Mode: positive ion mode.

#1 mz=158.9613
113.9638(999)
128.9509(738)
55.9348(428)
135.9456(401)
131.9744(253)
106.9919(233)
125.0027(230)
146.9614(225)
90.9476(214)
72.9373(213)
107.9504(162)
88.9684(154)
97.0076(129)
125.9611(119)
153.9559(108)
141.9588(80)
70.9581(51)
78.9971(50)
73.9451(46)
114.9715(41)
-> Likely inorganic or metal-containing ion. Observed at 3 s.

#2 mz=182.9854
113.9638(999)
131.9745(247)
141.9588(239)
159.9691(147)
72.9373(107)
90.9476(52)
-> Likely inorganic or metal-containing ion. Observed at 3 s.

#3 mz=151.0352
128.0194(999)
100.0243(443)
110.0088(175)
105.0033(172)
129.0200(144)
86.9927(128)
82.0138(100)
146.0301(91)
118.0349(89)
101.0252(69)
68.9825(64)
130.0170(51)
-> Probably not a sample metabolite as such: magnesium adduct ion, MgC5H7N2O2+. Observed at 4 s.

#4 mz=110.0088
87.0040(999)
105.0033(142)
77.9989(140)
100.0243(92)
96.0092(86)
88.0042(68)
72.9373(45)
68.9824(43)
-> Probably not a sample metabolite as such: magnesium adduct ion, MgC3H4NO2+. Observed at 6 s.

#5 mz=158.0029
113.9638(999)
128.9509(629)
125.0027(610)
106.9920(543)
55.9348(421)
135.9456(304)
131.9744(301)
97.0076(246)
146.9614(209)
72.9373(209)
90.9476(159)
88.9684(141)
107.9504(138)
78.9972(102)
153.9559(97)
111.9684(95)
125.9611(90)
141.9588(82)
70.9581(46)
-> Likely inorganic or metal-containing ion. A better scan would help confirm this. Observed at 12 s.

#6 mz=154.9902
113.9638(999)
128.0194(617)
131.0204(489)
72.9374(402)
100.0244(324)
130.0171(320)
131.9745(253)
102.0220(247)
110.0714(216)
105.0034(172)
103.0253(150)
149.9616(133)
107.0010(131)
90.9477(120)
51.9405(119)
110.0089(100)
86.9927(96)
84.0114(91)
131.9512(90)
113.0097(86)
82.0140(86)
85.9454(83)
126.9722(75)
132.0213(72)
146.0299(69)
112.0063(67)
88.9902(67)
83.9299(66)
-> Likely inorganic or metal-containing ion. A better scan would help confirm this. Observed at 12 s.

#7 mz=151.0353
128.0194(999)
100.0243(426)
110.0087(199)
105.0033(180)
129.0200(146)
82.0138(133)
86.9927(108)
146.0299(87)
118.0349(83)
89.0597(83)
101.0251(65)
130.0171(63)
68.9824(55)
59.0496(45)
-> Probably not a sample metabolite as such: magnesium adduct ion, MgC5H7N2O2+. Observed at 27 s.

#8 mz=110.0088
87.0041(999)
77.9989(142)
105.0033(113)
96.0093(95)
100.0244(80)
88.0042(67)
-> Probably not a sample metabolite as such: magnesium adduct ion, MgC3H4NO2+. Observed at 28 s.

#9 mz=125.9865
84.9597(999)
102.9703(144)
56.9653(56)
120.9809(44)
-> Probably not a sample metabolite as such: calcium adduct ion, CaC3H4NO2+. Observed at 29 s.

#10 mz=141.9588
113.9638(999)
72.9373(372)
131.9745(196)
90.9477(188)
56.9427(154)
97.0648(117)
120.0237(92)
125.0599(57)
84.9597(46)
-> Likely inorganic or metal-containing ion. Observed at 30 s.

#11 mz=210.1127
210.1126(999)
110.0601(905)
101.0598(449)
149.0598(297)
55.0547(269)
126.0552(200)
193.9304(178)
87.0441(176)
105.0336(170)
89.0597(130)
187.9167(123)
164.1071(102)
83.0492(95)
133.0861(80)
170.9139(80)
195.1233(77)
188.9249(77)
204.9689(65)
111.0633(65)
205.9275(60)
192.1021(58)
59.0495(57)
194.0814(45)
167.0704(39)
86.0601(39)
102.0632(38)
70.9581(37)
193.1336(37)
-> Ion formula C11H16NO3+; adduct and structure open. A better scan would help confirm this. Observed at 31 s.
Peak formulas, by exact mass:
55.0547 = C4H7+
59.0495 = C3H7O+
83.0492 = C5H7O+
86.0601 = C4H8NO+
87.0441 = C4H7O2+
101.0598 = C5H9O2+
105.0336 = C7H5O+
110.0601 = C6H8NO+
126.0552 = C6H8NO2+
149.0598 = C9H9O2+
164.1071 = C10H14NO+
167.0704 = C9H11O3+
192.1021 = C11H14NO2+
194.0814 = C10H12NO3+
210.1126 = C11H16NO3+ precursor

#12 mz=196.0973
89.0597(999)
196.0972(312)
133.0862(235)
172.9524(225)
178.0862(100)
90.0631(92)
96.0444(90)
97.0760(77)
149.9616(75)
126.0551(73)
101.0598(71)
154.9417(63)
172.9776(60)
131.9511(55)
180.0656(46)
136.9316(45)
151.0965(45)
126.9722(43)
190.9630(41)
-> Ion formula probably C10H14NO3+. A better scan would help confirm this. Observed at 31 s.
Peak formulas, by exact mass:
89.0597 = C4H9O2+
96.0444 = C5H6NO+
101.0598 = C5H9O2+
126.0551 = C6H8NO2+
178.0862 = C10H12NO2+
180.0656 = C9H10NO3+
196.0972 = C10H14NO3+ precursor

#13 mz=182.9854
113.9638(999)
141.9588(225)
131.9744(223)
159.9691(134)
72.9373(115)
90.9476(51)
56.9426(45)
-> Likely inorganic or metal-containing ion. Observed at 34 s.

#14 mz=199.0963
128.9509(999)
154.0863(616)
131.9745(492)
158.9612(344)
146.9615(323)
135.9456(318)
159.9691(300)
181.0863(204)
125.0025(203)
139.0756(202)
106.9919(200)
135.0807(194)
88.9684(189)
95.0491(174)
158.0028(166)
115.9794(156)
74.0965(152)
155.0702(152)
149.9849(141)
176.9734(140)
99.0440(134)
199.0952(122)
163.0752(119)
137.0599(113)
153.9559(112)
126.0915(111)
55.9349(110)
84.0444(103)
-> Ion formula C10H15O4+; adduct and structure open. A better scan would help confirm this. Much of the strong signal is not assigned to this ion. Observed at 37 s.

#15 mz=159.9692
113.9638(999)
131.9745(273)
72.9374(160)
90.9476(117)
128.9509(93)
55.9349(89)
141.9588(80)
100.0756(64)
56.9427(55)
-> Likely inorganic or metal-containing ion. Observed at 38 s.

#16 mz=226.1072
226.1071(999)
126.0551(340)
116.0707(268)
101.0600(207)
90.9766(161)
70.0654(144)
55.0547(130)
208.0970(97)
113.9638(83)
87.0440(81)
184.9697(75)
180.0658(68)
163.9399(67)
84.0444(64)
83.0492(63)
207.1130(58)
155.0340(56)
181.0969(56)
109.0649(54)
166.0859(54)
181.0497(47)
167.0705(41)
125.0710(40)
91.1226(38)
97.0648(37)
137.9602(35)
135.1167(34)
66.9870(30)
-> Likely formula C11H15NO4 ([M+H]+, ion C11H16NO4+). Observed at 39 s.
Peak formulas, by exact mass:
55.0547 = C4H7+
70.0654 = C4H8N+
83.0492 = C5H7O+
84.0444 = C4H6NO+
87.0440 = C4H7O2+
97.0648 = C6H9O+
101.0600 = C5H9O2+
109.0649 = C7H9O+
116.0707 = C5H10NO2+
126.0551 = C6H8NO2+
135.1167 = C10H15+
155.0340 = C7H7O4+
166.0859 = C9H12NO2+
167.0705 = C9H11O3+
180.0658 = C9H10NO3+
181.0497 = C9H9O4+
208.0970 = C11H14NO3+
226.1071 = C11H16NO4+ precursor

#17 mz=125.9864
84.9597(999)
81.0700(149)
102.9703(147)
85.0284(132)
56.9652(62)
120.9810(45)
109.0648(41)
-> Probably not a sample metabolite as such: calcium adduct ion, CaC3H4NO2+. Observed at 40 s.

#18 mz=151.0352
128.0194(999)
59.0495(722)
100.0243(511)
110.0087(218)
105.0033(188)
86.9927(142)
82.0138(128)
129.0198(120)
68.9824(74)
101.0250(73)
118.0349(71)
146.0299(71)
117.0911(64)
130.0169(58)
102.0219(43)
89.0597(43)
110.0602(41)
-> Probably not a sample metabolite as such: magnesium adduct ion, MgC5H7N2O2+. A better scan would help confirm this. Observed at 44 s.

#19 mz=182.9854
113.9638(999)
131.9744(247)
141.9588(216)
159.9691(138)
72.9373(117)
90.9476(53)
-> Likely inorganic or metal-containing ion. Observed at 45 s.

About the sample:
Organism: Homo sapiens
Instrument: Q Exactive
Method: positive mode, Q Exactive
Material: stool
Clinical group: schizophrenia
Title: Schizophrenia and aging study
